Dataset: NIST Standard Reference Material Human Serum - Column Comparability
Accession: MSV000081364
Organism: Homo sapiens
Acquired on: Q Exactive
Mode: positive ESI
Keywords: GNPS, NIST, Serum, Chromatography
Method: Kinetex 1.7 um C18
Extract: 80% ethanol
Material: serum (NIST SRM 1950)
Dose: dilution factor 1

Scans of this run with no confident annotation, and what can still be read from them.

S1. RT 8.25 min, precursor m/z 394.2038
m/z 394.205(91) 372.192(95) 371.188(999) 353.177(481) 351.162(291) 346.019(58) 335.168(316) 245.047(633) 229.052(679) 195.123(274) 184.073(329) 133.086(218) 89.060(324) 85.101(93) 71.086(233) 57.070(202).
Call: Low-mass fragments fit 133.086 C6H13O3+, 89.060 C4H9O2+, 85.101 C6H13+, 71.086 C5H11+, 57.070 C4H9+.

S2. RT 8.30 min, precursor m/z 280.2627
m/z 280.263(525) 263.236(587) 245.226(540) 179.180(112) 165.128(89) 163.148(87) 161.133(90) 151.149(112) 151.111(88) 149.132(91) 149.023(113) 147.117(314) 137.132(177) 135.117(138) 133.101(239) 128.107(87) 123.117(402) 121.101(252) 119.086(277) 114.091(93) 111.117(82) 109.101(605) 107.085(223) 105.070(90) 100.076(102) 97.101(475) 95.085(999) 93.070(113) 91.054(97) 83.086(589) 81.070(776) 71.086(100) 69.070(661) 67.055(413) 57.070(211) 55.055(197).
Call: Neutral losses: NH3 to 263.236, H2O + NH3 to 245.226. Tentatively the lipid FA 18:2 amide (C18H33NO, [M+H]+).

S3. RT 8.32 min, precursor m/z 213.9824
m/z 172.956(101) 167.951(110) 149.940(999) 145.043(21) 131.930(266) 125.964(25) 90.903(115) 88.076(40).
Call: Likely inorganic or metal-containing ion.

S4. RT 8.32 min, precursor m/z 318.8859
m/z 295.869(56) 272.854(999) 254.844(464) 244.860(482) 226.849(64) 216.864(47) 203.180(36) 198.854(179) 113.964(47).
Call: Likely inorganic or metal-containing ion.

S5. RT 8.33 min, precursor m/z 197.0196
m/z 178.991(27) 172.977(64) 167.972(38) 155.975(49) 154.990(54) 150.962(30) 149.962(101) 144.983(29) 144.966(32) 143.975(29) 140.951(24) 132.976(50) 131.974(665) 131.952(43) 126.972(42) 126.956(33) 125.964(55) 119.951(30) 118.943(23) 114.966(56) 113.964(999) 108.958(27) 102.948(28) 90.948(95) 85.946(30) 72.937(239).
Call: Likely inorganic or metal-containing ion.

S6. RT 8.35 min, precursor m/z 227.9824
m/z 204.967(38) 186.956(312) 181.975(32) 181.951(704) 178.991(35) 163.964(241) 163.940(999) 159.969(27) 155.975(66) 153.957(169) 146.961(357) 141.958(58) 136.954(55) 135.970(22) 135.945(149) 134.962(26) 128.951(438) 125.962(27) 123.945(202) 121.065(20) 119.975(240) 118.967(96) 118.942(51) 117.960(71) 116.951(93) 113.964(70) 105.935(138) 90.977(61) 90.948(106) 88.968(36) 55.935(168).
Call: Likely inorganic or metal-containing ion.

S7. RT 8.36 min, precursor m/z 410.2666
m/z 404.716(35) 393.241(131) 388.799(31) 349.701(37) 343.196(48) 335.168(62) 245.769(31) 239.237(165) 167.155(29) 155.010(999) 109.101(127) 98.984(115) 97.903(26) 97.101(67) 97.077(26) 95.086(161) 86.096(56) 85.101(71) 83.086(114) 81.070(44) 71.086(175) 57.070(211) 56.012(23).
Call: Neutral losses: NH3 to 393.241. [M+NH4]+ of C19H37O6P; a weak lead is CPA(16:0/0:0), CCCCCCCCCCCCCCCC(=O)OCC1COP(=O)(O)O1 or something close to it. Class: Glycerophospholipids.
Possible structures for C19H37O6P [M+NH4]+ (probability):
  CPA(16:0/0:0), CCCCCCCCCCCCCCCC(=O)OCC1COP(=O)(O)O1, p=0.40
  none of these, p=0.60

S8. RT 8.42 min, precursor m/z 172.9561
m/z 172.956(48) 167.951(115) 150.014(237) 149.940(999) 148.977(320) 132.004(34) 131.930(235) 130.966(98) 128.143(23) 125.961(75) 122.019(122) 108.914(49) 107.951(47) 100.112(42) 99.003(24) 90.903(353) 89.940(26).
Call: Likely inorganic or metal-containing ion.

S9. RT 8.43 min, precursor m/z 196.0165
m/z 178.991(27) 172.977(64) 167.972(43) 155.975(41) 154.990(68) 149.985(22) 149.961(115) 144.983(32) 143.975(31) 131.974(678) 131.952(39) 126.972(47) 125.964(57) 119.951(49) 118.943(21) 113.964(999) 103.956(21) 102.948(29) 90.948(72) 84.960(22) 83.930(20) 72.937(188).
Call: Likely inorganic or metal-containing ion.

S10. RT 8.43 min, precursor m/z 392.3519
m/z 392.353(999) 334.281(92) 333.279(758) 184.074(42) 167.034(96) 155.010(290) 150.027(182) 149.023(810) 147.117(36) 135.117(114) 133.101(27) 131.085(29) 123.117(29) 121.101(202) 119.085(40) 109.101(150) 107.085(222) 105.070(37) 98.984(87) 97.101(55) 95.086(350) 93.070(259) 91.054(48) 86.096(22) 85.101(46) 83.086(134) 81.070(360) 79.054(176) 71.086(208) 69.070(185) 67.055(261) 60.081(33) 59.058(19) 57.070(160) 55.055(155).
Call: Neutral losses: C3H9N to 333.279. Ion formula C25H46NO2+; adduct and structure open.

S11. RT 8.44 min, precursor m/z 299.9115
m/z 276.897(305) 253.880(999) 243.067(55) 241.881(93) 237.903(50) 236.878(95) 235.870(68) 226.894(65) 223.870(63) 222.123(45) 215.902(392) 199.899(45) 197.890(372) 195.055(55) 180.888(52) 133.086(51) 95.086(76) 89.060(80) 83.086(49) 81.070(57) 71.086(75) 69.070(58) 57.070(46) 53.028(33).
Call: Likely inorganic or metal-containing ion.

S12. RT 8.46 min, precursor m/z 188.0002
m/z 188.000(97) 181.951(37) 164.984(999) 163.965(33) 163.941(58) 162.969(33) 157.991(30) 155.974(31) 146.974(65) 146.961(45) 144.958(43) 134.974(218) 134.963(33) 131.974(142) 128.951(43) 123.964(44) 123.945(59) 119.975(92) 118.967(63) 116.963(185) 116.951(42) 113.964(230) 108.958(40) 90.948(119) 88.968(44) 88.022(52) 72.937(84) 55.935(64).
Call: Likely inorganic or metal-containing ion.

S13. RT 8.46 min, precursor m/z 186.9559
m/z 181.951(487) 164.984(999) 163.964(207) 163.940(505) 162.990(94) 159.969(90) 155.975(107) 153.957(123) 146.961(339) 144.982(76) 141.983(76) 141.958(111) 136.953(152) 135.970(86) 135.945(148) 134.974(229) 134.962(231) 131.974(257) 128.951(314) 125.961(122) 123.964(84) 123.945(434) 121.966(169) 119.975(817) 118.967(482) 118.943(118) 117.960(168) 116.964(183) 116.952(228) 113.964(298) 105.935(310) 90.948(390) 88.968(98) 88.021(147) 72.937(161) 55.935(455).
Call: Likely inorganic or metal-containing ion.

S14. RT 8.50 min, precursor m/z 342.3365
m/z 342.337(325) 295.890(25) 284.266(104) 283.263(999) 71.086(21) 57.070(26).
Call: Neutral losses: C3H9N to 283.263. [M]+ of C21H44NO2; a weak lead is hexadecanoylcholine, CCCCCCCCCCCCCCCC(=O)OCC[N+](C)(C)C or something close to it. Class: Organonitrogen compounds.
Possible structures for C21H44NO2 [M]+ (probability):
  hexadecanoylcholine, CCCCCCCCCCCCCCCC(=O)OCC[N+](C)(C)C, p=0.67
  none of these, p=0.33

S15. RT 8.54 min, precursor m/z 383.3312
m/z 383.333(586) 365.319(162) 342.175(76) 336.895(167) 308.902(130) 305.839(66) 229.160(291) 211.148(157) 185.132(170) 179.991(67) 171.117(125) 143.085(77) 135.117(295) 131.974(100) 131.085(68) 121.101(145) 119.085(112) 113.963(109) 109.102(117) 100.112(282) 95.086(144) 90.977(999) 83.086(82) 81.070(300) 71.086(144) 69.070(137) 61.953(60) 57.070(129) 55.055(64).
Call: Low-mass fragments fit 135.117 C10H15+, 121.101 C9H13+, 100.112 C6H14N+, 95.086 C7H11+, 81.070 C6H9+, 71.086 C5H11+, 69.070 C5H9+, 57.070 C4H9+.

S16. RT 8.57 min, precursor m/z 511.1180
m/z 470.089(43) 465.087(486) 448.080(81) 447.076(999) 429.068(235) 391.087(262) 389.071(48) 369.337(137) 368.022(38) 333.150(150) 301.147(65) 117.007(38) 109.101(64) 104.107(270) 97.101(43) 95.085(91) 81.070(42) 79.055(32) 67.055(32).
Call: Low-mass fragments fit 109.101 C8H13+, 104.107 C5H14NO+, 95.085 C7H11+.
